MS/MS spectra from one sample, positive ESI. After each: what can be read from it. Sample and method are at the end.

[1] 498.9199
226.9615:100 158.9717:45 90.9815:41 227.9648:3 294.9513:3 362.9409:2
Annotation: Likely inorganic or metal-containing ion. Retention 1641 s.

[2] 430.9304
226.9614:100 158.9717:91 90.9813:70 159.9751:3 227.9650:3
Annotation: Likely inorganic or metal-containing ion. Retention 1641 s.

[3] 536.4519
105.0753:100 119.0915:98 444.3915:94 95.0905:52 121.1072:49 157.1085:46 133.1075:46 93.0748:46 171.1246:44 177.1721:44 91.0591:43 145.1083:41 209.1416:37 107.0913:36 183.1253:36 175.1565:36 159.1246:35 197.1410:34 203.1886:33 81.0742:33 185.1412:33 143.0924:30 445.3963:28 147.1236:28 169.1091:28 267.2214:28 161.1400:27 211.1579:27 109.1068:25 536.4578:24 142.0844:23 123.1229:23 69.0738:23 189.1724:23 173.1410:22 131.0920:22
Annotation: Low-mass fragments fit 161.1400 C6H17N4O+, 157.1085 C6H13N4O+, 147.1236 C5H15N4O+, 145.1083 C5H13N4O+, 143.0924 C5H11N4O+. No confident formula. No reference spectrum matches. Retention 1628 s.

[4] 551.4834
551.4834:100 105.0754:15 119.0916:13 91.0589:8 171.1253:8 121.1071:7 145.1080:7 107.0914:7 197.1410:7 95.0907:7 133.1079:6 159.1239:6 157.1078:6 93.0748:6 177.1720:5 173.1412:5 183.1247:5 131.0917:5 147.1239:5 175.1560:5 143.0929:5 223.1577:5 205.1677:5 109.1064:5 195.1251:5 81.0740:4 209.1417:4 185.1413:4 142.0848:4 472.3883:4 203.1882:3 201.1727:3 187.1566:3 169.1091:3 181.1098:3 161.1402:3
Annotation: Low-mass fragments fit 161.1402 C6H17N4O+, 159.1239 C6H15N4O+, 157.1078 C6H13N4O+, 147.1239 C5H15N4O+, 145.1080 C5H13N4O+, 143.0929 C5H11N4O+. No confident formula. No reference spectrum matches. Retention 1470 s.

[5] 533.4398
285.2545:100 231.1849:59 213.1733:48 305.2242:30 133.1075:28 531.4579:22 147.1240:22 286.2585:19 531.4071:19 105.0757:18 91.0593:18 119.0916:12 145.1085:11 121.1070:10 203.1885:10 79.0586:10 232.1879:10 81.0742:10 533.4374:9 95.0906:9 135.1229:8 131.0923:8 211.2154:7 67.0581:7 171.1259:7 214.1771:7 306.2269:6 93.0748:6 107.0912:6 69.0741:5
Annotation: Low-mass fragments fit 147.1240 C5H15N4O+, 145.1085 C5H13N4O+. No confident formula. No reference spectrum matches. Retention 1264 s.

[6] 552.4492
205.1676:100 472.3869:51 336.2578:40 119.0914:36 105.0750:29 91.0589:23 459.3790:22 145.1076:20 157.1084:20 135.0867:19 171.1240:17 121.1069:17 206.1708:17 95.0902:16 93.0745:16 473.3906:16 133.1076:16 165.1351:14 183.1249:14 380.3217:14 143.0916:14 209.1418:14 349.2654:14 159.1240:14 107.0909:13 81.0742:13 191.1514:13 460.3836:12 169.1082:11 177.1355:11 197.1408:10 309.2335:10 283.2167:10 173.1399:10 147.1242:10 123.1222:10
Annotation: Low-mass fragments fit 171.1240 C7H15N4O+, 169.1082 C7H13N4O+, 159.1240 C6H15N4O+, 157.1084 C6H13N4O+, 147.1242 C5H15N4O+. No confident formula. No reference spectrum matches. Retention 1484 s.

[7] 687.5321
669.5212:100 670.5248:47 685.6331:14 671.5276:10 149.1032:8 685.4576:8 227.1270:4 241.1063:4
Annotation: Likely inorganic or metal-containing ion. Retention 1529 s.

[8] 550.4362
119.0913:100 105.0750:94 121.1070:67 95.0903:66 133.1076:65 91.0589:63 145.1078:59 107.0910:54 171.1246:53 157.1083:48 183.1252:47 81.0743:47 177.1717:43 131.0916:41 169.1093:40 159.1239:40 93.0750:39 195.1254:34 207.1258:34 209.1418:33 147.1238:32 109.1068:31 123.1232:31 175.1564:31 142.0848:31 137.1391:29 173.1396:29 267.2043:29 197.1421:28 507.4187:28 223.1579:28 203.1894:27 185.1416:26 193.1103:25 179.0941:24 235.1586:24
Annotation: Low-mass fragments fit 173.1396 C7H17N4O+, 159.1239 C6H15N4O+, 157.1083 C6H13N4O+, 147.1238 C5H15N4O+, 145.1078 C5H13N4O+. No confident formula. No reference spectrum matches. Retention 1465 s.

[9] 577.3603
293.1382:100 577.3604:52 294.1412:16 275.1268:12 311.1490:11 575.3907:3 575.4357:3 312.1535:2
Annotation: Candidate ion formulas, none certain: C28H54N2O8P+ (score 0.08, explains 84%). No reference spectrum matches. Retention 1246 s.

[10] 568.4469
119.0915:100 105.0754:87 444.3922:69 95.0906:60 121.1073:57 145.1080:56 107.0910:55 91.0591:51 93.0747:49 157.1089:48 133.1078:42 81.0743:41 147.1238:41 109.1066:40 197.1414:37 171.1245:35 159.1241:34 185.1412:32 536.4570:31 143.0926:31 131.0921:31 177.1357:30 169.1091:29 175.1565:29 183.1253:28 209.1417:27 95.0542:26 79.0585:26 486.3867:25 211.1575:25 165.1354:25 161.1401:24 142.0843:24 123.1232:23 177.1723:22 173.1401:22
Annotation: Low-mass fragments fit 161.1401 C6H17N4O+, 159.1241 C6H15N4O+, 147.1238 C5H15N4O+, 145.1080 C5H13N4O+, 143.0926 C5H11N4O+. No confident formula. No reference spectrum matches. Retention 1438 s.

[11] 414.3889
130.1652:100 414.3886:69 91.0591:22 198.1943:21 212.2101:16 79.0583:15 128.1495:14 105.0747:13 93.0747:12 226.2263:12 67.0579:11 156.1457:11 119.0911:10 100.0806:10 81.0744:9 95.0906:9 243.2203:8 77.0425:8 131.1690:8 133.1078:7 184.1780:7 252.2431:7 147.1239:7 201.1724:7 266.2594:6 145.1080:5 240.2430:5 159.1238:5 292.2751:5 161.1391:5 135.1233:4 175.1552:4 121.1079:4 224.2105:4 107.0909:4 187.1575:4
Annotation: Low-mass fragments fit 147.1239 C5H15N4O+, 145.1080 C5H13N4O+. No confident formula. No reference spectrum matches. Retention 1269 s.

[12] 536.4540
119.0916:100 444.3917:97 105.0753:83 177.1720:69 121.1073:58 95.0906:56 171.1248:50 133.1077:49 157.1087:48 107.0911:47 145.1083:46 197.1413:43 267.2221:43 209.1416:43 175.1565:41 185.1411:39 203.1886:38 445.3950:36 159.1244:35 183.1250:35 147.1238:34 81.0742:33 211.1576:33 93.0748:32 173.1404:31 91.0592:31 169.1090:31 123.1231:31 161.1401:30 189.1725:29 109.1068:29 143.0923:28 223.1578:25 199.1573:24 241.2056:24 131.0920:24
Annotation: Low-mass fragments fit 161.1401 C6H17N4O+, 147.1238 C5H15N4O+, 145.1083 C5H13N4O+, 143.0923 C5H11N4O+. No confident formula. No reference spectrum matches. Retention 1599 s.

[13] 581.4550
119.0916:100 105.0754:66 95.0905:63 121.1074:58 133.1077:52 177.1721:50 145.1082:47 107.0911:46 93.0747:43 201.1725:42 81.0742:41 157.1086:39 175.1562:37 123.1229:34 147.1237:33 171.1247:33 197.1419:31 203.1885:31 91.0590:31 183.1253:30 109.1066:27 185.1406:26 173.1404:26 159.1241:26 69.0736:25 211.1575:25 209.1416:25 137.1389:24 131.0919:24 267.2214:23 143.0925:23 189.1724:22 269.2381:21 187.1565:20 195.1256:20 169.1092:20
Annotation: Low-mass fragments fit 159.1241 C6H15N4O+, 157.1086 C6H13N4O+, 147.1237 C5H15N4O+, 145.1082 C5H13N4O+, 143.0925 C5H11N4O+. No confident formula. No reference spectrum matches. Retention 1585 s.

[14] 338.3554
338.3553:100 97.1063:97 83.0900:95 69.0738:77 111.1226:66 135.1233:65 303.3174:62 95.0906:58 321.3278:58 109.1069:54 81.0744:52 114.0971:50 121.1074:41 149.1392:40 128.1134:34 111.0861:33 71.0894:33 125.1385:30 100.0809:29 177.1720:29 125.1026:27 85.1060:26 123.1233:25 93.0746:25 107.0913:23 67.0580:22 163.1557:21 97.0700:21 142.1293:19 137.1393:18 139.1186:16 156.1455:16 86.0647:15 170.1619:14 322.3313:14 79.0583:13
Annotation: Neutral losses: NH3 to 321.3278, H2O + NH3 to 303.3174. No confident formula. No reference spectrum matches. Retention 1310 s.

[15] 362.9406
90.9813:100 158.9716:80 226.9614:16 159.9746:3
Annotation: Likely inorganic or metal-containing ion. Retention 1641 s.

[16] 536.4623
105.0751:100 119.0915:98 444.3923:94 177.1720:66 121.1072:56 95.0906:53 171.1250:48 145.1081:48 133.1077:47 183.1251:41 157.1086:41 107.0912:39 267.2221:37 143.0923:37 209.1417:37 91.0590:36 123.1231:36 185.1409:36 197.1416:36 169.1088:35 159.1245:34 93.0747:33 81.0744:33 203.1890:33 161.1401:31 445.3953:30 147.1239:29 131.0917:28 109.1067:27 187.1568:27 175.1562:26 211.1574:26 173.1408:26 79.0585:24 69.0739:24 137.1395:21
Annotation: Low-mass fragments fit 161.1401 C6H17N4O+, 157.1086 C6H13N4O+, 147.1239 C5H15N4O+, 145.1081 C5H13N4O+, 143.0923 C5H11N4O+. No confident formula. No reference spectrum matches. Retention 1623 s.

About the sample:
Organism or sample type: Pseudo-nitzschia multistriata
MS platform: Bruker Daltonics maXis series
This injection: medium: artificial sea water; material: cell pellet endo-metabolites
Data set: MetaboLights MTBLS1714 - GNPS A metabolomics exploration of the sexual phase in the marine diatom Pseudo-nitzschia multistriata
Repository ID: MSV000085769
